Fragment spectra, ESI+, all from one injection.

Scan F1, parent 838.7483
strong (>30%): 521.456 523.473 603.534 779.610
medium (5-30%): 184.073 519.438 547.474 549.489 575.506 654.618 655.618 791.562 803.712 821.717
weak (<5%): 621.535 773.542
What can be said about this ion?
Tentative composition C51H100NO7+. Elutes at 9.0 min.

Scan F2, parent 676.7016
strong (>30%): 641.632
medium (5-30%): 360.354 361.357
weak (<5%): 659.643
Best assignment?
Likely inorganic or metal-containing ion. Estimated probability 0.80. Elutes at 9.2 min.

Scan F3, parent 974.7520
strong (>30%): 632.633 [C42H82NO2+] 956.736 [C54H102NO12+ (loss of H2O)] 974.750 [C54H104NO13+ precursor]
medium (5-30%): 264.272 650.648 [C42H84NO3+] 897.597 914.614 914.654 916.674 [C50H94NO13+ (loss of C4H10)] 956.775
weak (<5%): 602.613 787.662 896.581 897.633 901.687 915.591 916.708 [C51H98NO12+ (loss of C3H6O)] 957.558 957.596
Which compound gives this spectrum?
Ion C54H104NO13+, likely [M+H]+ of C54H103NO13; structure open. Class: Sphingolipids. Estimated probability 0.97. Elutes at 8.2 min.
Chance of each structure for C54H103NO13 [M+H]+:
  0.07 CCCCCCCCCCCCCC=CC(O)C(COC1OC(CO)C(O)C(O)C1OC1OC(CO)C(O)C(O)C1O)NC(=O)CCCCCCCCCCCCCCCCCCCCCCC
  0.04 CCCCCCCCCCCCCC=CC(O)C(COC1C(O)OC(COC2OC(CO)C(O)C(O)C2O)C(O)C1O)NC(=O)CCCCCCCCCCCCCCCCCCCCCCC
  0.89 not listed

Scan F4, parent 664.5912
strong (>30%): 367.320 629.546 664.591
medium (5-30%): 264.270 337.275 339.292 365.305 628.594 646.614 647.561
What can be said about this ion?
Composition C41H78NO5+; not identified further. Elutes at 8.1 min.

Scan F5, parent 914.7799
strong (>30%): 879.744 [C57H99O6+ (loss of H2O + NH3)] 914.778 [C57H104NO7+ precursor]
medium (5-30%): 597.486 [C39H65O4+] 599.503 [C39H67O4+] 601.518 [C39H69O4+]
Best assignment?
Tentative composition C57H104NO7+. Elutes at 9.0 min.

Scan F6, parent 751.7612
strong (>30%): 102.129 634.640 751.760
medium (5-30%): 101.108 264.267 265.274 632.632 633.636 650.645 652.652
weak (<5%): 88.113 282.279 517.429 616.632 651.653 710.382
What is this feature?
Small ions: 102.129 C6H16N+, 101.108 C5H13N2+. Elutes at 8.9 min.

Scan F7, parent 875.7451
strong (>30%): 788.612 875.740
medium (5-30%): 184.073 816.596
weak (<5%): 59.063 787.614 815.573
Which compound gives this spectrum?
Tentative composition C53H99N2O7+. This ion alone may not settle the call. Elutes at 8.9 min.

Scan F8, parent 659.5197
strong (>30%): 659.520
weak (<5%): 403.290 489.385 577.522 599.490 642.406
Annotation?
Composition C39H72NaO6+; not identified further. This ion alone may not settle the call. Elutes at 8.4 min.

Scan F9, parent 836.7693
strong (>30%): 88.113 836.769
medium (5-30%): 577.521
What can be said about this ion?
Tentative composition C52H102NO6+. This scan alone may not settle the call. Elutes at 9.8 min.

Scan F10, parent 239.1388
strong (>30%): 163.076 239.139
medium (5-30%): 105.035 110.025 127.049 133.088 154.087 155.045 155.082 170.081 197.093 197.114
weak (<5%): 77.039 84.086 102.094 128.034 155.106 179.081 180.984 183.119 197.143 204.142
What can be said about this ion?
Candidate ion formulas, none certain: C12H19N2O3+ 0.48. Losses from the precursor: C3H6 to 197.093. Small ions: 155.045 C6H7N2O3+, 154.087 C8H12NO2+, 128.034 C5H6NO3+, 77.039 C6H5+. Elutes at 8.3 min.

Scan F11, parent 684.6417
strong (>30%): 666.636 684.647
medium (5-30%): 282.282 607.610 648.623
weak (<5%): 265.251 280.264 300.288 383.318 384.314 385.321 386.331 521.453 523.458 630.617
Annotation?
Candidate ion formulas, none certain: C42H87NO3P+ 0.16. Losses from the precursor: 2 H2O to 648.623. Elutes at 8.4 min.

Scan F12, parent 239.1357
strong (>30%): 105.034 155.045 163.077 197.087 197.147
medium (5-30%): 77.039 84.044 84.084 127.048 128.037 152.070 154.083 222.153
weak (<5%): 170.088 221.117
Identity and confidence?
Small ions: 84.044 C4H6NO+. Elutes at 7.9 min.

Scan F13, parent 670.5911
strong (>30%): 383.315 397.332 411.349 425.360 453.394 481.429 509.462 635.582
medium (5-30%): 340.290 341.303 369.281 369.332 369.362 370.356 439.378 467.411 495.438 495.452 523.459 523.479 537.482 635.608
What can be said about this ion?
Tentative composition C42H81KNO2+. This ion alone may not settle the call. Elutes at 8.9 min.

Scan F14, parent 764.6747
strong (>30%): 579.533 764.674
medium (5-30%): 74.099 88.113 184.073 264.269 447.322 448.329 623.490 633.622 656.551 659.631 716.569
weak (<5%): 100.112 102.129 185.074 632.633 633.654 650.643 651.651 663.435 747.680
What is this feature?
Small ions: 102.129 C6H16N+, 100.112 C6H14N+, 88.113 C5H14N+. Elutes at 8.9 min.

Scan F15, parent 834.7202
strong (>30%): 535.435 [C33H59O5+] 617.511 [C39H69O5+] 834.714 [C51H96NO7+ precursor]
medium (5-30%): 521.456 [C33H61O4+] 537.450 [C33H61O5+] 817.689 [C51H93O7+ (loss of NH3)]
weak (<5%): 184.074 [C9H12O4+•] 279.231 [C18H31O2+] 355.072 356.072 357.066 489.392 519.441 [C33H59O4+] 561.452 [C35H61O5+] 589.486 [C37H65O5+] 691.550 [C42H75O7+] 799.682 [C51H91O6+ (loss of H2O + NH3)]
Best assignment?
Tentative composition C51H96NO7+. Elutes at 8.9 min.

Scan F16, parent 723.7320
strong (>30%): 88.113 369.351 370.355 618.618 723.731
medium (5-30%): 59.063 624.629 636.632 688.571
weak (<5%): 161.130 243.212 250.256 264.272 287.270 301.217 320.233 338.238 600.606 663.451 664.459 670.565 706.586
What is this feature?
Candidate ion formulas, none certain: C46H95N2O3+ 0.57. The first would be C46H94N2O3 as [M+H]+. Under C46H95N2O3+: assigned ions: 636.632 C41H82NO3+, 624.629 C40H82NO3+, 369.351 C27H45+, 287.270 C16H35N2O2+, 243.212 C18H27+, 88.113 C5H14N+. Elutes at 8.7 min.

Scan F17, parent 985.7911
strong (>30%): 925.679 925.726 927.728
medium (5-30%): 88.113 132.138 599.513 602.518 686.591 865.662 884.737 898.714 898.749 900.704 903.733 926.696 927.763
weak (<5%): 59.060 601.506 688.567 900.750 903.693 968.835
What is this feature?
Small ions: 132.138 C7H18NO+, 88.113 C5H14N+. Elutes at 10.0 min.

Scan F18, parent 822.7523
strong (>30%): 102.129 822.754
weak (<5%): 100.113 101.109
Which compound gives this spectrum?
Tentative composition C51H100NO6+. This scan alone may not settle the call. Estimated probability 0.69. Elutes at 9.5 min.

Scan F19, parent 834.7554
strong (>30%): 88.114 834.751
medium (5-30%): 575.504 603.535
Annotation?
Composition C52H100NO6+; not identified further. This scan alone may not settle the call. Elutes at 9.5 min.

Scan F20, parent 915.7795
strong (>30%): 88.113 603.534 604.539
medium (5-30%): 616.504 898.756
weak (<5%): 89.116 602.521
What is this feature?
Losses from the precursor: NH3 to 898.756. Small ions: 88.113 C5H14N+. Elutes at 10.0 min.

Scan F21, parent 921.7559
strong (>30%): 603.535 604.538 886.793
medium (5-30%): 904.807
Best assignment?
Tentative composition C57H102NaO7+. Elutes at 9.6 min.

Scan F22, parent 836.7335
strong (>30%): 515.408 521.456 [C33H61O4+] 523.466 537.451 [C33H61O5+] 563.466 [C35H63O5+] 591.497 [C37H67O5+] 601.513 619.531 [C39H71O5+] 819.705 [C51H95O7+ (loss of NH3)]
medium (5-30%): 395.317 [C24H43O4+] 411.311 [C24H43O5+] 477.399 491.408 [C31H55O4+] 493.389 [C30H53O5+] 519.441 [C33H59O4+] 535.434 [C33H59O5+] 549.486 [C35H65O4+] 551.503 [C35H67O4+] 623.505 647.500 801.694 [C51H93O6+ (loss of H2O + NH3)] 819.644
Annotation?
Tentative composition C51H98NO7+. Elutes at 9.2 min.

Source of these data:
Organism or sample type: Homo sapiens
Sample: material: postmortem serum; clinical group: Sudden Infant Death Syndrome; method: positive mode
Data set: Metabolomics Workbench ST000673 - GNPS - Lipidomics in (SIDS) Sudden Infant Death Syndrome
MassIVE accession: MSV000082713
